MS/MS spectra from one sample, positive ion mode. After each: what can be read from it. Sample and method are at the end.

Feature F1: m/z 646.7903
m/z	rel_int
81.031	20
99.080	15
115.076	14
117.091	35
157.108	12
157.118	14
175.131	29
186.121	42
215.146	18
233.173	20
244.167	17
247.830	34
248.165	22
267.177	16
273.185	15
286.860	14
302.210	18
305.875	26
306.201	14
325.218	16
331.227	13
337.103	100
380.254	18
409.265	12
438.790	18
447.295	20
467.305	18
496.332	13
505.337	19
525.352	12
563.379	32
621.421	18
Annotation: Fragments with one fitting formula: 157.108 C6H13N4O+, 117.091 C6H13O2+, 99.080 C6H11O+. No confident formula. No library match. tR 9.7 min.

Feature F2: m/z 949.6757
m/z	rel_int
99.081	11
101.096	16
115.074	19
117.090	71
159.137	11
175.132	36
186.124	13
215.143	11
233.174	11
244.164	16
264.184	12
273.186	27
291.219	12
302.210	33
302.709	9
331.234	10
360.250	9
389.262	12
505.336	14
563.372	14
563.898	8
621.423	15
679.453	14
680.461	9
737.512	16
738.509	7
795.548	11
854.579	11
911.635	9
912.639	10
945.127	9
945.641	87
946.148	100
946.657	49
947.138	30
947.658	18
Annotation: Fragments with one fitting formula: 101.096 C6H13O+, 99.081 C6H11O+. No confident formula. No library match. tR 9.7 min.

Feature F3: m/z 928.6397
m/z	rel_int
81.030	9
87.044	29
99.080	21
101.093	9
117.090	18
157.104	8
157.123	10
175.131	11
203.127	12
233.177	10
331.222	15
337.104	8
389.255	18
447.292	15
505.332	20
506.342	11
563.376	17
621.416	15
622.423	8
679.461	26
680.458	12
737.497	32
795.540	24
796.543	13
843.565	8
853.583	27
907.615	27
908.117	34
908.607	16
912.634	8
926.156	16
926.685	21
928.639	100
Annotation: Fragments with one fitting formula: 157.123 C9H17O2+, 87.044 C4H7O2+. No confident formula. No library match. tR 9.7 min.

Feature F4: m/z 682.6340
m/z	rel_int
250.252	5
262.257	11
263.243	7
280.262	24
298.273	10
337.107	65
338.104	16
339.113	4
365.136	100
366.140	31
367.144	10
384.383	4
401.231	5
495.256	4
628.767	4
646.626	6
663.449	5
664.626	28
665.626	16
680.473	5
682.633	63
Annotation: Ion formula C42H84NO5+; adduct and structure open. A better scan would help confirm this. tR 9.7 min.

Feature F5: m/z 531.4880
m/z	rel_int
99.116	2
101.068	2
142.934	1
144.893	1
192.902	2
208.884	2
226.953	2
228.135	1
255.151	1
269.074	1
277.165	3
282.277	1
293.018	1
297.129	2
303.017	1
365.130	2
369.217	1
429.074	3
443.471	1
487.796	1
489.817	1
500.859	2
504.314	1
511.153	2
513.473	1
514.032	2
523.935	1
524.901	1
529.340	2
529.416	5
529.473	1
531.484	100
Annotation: Best ion formula, uncertain: C32H64N2NaO2+. This ion alone may not settle the call. tR 9.7 min.

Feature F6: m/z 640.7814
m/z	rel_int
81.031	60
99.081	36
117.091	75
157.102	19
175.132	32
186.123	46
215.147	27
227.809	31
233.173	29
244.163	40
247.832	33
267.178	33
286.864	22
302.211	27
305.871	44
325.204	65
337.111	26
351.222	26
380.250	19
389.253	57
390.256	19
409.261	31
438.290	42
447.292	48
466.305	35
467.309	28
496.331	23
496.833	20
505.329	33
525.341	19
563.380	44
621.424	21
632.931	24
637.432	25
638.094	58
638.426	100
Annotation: Fragments with one fitting formula: 157.102 C12H13+, 117.091 C6H13O2+. No confident formula. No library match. tR 9.8 min.

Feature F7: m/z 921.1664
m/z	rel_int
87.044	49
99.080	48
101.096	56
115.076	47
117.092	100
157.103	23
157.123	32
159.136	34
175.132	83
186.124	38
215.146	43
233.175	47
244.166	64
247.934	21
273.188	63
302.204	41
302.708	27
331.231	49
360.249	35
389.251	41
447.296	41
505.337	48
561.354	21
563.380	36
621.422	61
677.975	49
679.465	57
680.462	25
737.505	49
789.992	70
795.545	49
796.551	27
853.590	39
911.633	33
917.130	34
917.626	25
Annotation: Fragments with one fitting formula: 117.092 C6H13O2+, 115.076 C6H11O2+, 101.096 C6H13O+, 87.044 C4H7O2+. No confident formula. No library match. tR 9.6 min.

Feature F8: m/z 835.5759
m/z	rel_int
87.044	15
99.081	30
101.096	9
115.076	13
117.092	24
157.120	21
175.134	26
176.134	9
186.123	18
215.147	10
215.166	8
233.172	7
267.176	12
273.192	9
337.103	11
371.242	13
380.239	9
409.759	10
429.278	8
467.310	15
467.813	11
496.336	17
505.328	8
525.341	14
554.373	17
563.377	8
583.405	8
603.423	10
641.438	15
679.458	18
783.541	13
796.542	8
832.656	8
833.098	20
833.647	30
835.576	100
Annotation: Fragments with one fitting formula: 115.076 C6H11O2+, 99.081 C6H11O+, 87.044 C4H7O2+. No confident formula. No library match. tR 9.6 min.

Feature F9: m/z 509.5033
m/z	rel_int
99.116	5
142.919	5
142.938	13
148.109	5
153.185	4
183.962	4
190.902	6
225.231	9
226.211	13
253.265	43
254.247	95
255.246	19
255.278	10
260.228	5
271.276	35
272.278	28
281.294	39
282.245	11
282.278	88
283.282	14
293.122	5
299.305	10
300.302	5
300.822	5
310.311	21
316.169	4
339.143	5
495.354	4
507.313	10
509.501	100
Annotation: [M+H]+ of C32H64N2O2; a weak lead is N-[2-(tetradecanoylamino)ethyl]hexadecanamide, CCCCCCCCCCCCCCCC(=O)NCCNC(=O)CCCCCCCCCCCCC or something close to it. A better scan would help confirm this. tR 9.7 min.
Assigned peaks: 509.501 = C32H65N2O2+ (precursor); 310.311 = C20H40NO+; 299.305 = C18H39N2O+; 282.278 = C18H36NO+; 281.294 = C18H37N2+; 254.247 = C16H32NO+; 225.231 = C14H29N2+; 99.116 = C7H15+
Ranked candidates for C32H64N2O2 [M+H]+: N-[2-(tetradecanoylamino)ethyl]hexadecanamide, CCCCCCCCCCCCCCCC(=O)NCCNC(=O)CCCCCCCCCCCCC, p=62%; other, p=38%

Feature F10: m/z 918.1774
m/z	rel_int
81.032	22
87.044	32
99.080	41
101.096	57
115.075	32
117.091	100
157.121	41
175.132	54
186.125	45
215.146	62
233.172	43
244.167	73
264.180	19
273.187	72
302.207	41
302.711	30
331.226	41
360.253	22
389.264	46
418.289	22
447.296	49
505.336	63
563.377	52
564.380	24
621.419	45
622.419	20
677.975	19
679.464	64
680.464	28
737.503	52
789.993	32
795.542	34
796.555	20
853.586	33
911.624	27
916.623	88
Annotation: Fragments with one fitting formula: 117.091 C6H13O2+, 87.044 C4H7O2+. No confident formula. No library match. tR 9.6 min.

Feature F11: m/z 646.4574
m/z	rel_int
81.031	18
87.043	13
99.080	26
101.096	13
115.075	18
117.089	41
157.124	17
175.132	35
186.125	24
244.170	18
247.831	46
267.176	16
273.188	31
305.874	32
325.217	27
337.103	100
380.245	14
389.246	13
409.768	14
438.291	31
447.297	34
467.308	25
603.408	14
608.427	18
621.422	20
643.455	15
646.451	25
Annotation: Fragments with one fitting formula: 101.096 C6H13O+, 87.043 C4H7O2+. No confident formula. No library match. tR 9.7 min.

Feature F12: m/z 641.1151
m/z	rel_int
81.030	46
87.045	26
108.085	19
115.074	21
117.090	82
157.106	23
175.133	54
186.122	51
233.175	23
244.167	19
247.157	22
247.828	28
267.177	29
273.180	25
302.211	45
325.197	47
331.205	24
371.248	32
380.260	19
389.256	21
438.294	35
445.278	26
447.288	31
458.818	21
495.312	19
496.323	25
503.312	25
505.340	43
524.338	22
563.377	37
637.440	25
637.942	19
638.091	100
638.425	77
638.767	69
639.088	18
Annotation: Best ion formula, uncertain: C30H25O16+. A better scan would help confirm this. Some main peaks are unassigned, so the spectrum may be mixed. tR 9.7 min.

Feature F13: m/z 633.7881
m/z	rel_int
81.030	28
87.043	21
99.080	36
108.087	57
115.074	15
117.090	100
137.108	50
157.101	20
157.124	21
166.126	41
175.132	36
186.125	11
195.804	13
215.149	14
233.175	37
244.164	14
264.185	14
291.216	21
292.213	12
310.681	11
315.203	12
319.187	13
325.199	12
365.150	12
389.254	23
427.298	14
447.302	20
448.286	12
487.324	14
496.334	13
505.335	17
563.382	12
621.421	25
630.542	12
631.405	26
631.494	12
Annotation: Fragments with one fitting formula: 157.101 C12H13+, 137.108 C8H13N2+. No confident formula. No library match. tR 9.8 min.

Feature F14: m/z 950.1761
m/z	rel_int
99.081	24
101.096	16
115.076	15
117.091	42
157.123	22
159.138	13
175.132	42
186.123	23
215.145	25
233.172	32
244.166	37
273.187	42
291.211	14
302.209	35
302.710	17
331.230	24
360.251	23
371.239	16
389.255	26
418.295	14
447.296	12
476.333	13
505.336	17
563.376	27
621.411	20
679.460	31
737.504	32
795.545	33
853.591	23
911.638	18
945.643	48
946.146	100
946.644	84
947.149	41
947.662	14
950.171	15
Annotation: Fragments with one fitting formula: 157.123 C9H17O2+, 115.076 C6H11O2+, 99.081 C6H11O+. No confident formula. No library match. tR 9.8 min.

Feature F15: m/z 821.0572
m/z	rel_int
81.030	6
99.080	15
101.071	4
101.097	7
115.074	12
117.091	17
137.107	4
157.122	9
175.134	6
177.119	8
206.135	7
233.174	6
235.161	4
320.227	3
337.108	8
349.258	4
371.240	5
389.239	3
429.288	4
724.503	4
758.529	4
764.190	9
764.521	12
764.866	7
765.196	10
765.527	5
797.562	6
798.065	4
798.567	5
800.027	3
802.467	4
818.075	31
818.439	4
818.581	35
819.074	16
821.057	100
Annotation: Fragments with one fitting formula: 137.107 C8H13N2+, 117.091 C6H13O2+, 101.097 C6H13O+, 101.071 C4H9N2O+. No confident formula. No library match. tR 9.6 min.

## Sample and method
Sample origin: Homo sapiens
Instrument: maXis
Material: feces
Study: Danone fermentation study
Keywords: fecal, fermentation, fermented foods
